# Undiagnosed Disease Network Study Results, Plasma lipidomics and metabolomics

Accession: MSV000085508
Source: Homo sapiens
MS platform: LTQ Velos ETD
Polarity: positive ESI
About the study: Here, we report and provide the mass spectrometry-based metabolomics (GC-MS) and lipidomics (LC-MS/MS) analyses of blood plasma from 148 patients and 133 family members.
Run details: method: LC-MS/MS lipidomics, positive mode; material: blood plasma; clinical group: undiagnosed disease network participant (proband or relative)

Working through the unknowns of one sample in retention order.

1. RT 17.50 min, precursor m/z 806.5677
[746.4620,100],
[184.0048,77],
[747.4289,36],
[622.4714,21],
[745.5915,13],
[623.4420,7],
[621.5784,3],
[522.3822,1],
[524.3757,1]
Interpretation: Best ion formula, uncertain: C46H81NO8P+. Some main peaks are unassigned, so the spectrum may be mixed.

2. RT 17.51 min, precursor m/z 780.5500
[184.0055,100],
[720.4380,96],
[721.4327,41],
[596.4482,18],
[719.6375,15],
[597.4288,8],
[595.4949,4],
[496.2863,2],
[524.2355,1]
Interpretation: The ion is C44H79NO8P+. This scan alone may not settle the call. Some main peaks are unassigned, so the spectrum may be mixed.

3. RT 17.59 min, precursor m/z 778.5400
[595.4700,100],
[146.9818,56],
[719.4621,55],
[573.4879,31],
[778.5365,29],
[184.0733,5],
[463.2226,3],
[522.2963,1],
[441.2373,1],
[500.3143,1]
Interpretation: Best ion formula, uncertain: C42H78NNaO8P+. Class: Glycerophospholipids. (p = 0.51)

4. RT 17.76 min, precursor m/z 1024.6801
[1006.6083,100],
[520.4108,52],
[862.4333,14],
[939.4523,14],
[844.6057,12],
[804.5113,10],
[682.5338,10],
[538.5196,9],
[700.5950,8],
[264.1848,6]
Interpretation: Best ion formula, uncertain: C52H98NO18+. This scan alone may not settle the call. Some main peaks are unassigned, so the spectrum may be mixed.

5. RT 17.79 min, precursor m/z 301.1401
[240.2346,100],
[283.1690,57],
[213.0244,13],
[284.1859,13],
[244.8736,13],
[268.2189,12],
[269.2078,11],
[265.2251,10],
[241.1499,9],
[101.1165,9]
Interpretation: Best ion formula, uncertain: C16H22NaO4+. This scan alone may not settle the call. Some main peaks are unassigned, so the spectrum may be mixed.

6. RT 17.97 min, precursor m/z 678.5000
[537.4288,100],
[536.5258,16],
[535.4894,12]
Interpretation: Reads as inorganic or metal-containing ion. This scan alone may not settle the call. (p = 0.78)

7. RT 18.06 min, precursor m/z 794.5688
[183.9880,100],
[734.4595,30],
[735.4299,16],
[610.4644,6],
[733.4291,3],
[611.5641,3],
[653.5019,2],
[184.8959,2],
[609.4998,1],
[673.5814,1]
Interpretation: Best ion formula, uncertain: C45H81NO8P+. This scan alone may not settle the call.

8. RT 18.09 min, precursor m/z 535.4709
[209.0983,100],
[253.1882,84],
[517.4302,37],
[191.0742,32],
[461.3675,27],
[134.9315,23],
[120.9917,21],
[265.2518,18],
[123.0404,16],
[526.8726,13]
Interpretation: Best ion formula, uncertain: C34H63O4+. This scan alone may not settle the call. Some main peaks are unassigned, so the spectrum may be mixed.

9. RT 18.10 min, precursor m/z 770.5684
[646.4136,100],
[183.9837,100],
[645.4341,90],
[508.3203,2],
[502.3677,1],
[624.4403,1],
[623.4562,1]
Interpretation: Best ion formula, uncertain: C43H81NO8P+. This scan alone may not settle the call. Some main peaks are unassigned, so the spectrum may be mixed.

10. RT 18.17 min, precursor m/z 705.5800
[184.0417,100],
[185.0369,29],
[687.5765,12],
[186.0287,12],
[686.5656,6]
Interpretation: Best ion formula, uncertain: C40H82O7P+. This scan alone may not settle the call. Some main peaks are unassigned, so the spectrum may be mixed.

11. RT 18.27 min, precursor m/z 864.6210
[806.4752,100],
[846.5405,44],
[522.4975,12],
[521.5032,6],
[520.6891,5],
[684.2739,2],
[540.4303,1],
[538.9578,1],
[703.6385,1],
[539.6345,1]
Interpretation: Best ion formula, uncertain: C46H88NO13+. What was isolated is the M+2 isotope of that ion.

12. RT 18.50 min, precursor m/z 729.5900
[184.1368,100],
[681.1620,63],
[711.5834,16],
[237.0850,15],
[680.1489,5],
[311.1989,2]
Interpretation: Best ion formula, uncertain: C41H82N2O6P+. (p = 0.50)

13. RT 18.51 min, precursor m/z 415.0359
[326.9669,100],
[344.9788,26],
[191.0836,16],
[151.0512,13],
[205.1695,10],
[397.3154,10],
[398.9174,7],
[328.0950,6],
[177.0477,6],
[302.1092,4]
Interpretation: Reads as inorganic or metal-containing ion. This scan alone may not settle the call. (p = 0.78)

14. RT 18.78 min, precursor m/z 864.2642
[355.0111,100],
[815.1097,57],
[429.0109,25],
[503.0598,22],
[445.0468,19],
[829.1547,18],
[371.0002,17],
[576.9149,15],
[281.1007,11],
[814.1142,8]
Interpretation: Reads as siloxane background ion. This scan alone may not settle the call. (p = 0.93)

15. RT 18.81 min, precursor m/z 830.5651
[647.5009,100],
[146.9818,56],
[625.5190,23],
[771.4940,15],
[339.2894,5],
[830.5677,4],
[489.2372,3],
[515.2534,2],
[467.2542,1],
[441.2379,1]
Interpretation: Losses from the precursor: C3H9N to 771.4940. Ion C46H82NNaO8P+, likely [M+Na]+ of C46H82NO8P; structure open. Class: Glycerophospholipids. (p = 0.78)

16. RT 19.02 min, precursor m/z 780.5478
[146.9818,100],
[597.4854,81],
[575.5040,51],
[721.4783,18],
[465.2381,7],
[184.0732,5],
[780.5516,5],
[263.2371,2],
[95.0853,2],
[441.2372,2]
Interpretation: Ion C42H80NNaO8P+, likely [M+Na]+ of C42H80NO8P; structure open. Class: Glycerophospholipids. (p = 0.83)

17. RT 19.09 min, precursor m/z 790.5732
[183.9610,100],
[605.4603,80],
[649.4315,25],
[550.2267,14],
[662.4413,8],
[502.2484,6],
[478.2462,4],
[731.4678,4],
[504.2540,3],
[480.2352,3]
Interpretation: Best ion formula, uncertain: C46H81NO7P+. This scan alone may not settle the call. Some main peaks are unassigned, so the spectrum may be mixed.

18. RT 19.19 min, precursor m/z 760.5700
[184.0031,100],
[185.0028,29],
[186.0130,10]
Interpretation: Best ion formula, uncertain: C45H78NO8+.

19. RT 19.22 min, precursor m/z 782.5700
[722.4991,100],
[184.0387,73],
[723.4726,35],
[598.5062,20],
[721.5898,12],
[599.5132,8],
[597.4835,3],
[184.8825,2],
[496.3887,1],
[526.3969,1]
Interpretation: Best ion formula, uncertain: C44H81NO8P+. This scan alone may not settle the call. Some main peaks are unassigned, so the spectrum may be mixed.

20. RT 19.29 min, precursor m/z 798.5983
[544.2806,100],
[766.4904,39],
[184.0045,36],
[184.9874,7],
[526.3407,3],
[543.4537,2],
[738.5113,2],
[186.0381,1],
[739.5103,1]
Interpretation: Best ion formula, uncertain: C45H85NO8P+. This scan alone may not settle the call. Some main peaks are unassigned, so the spectrum may be mixed.

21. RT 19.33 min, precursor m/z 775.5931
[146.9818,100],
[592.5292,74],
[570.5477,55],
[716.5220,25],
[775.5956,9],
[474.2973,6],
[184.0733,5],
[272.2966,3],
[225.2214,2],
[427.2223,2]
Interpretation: Losses from the precursor: C3H9N to 716.5220. Best ion formula, uncertain: C42H84N2O8P+. This scan alone may not settle the call. (p = 0.79)

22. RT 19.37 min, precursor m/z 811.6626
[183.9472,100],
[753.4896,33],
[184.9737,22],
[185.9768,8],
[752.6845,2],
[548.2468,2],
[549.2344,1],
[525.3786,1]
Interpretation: Best ion formula, uncertain: C47H92N2O6P+. This scan alone may not settle the call. Some main peaks are unassigned, so the spectrum may be mixed.

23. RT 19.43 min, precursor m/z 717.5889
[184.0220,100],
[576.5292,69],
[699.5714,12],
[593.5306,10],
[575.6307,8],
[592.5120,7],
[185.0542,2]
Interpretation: Best ion formula, uncertain: C40H82N2O6P+. This scan alone may not settle the call. Some main peaks are unassigned, so the spectrum may be mixed.

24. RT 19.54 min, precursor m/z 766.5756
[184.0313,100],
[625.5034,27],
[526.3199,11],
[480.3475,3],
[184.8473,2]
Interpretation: Best ion formula, uncertain: C44H81NO7P+. This scan alone may not settle the call. (p = 0.58)

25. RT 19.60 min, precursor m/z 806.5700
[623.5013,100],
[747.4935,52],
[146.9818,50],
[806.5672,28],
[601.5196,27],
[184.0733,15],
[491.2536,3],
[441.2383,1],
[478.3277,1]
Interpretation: Probably PC 36:3, C44H82NO8P, as [M+Na]+. (p = 0.84)

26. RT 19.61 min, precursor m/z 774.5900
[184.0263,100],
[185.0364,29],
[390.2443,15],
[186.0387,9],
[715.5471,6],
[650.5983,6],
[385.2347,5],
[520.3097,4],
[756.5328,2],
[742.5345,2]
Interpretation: Best ion formula, uncertain: C43H83NO8P+. What was isolated is the M+2 isotope of that ion.

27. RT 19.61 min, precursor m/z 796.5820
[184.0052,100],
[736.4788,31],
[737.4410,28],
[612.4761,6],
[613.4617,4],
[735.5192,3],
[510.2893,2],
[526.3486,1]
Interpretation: Best ion formula, uncertain: C45H83NO8P+. This scan alone may not settle the call. Some main peaks are unassigned, so the spectrum may be mixed.

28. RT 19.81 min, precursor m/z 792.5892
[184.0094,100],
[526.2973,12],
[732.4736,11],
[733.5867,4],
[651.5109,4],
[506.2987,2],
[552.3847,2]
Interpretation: Best ion formula, uncertain: C46H83NO7P+. Some main peaks are unassigned, so the spectrum may be mixed.

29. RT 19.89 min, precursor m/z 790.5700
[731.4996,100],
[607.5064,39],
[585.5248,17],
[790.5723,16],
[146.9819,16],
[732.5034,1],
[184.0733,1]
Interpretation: Losses from the precursor: C3H9N to 731.4996. Ion C44H82NNaO7P+, likely [M+Na]+ of C44H82NO7P; structure open. Class: Glycerophospholipids. (p = 0.77)

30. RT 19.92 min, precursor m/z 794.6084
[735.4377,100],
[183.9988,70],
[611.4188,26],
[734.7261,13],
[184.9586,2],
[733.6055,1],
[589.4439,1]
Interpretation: Best ion formula, uncertain: C46H85NO7P+. This scan alone may not settle the call. Some main peaks are unassigned, so the spectrum may be mixed.

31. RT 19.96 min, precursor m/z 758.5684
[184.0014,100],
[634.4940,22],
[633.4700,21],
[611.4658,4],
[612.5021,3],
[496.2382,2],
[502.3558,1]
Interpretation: Probably PC 34:2, C42H80NO8P, as [M+H]+. (p = 0.71)

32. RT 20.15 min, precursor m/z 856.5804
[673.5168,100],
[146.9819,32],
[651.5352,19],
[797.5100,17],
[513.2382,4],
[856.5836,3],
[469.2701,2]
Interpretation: Losses from the precursor: C3H9N to 797.5100. Tentatively the lipid PC 40:6 (C48H84NO8P, [M+Na]+). (p = 0.61)

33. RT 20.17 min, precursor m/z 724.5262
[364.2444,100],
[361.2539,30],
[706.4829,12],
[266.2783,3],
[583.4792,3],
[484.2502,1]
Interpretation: Best ion formula, uncertain: C41H75NO7P+. This scan alone may not settle the call.

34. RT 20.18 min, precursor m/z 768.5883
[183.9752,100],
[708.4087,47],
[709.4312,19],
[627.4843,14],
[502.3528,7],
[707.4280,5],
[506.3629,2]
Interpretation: Best ion formula, uncertain: C44H83NO7P+.
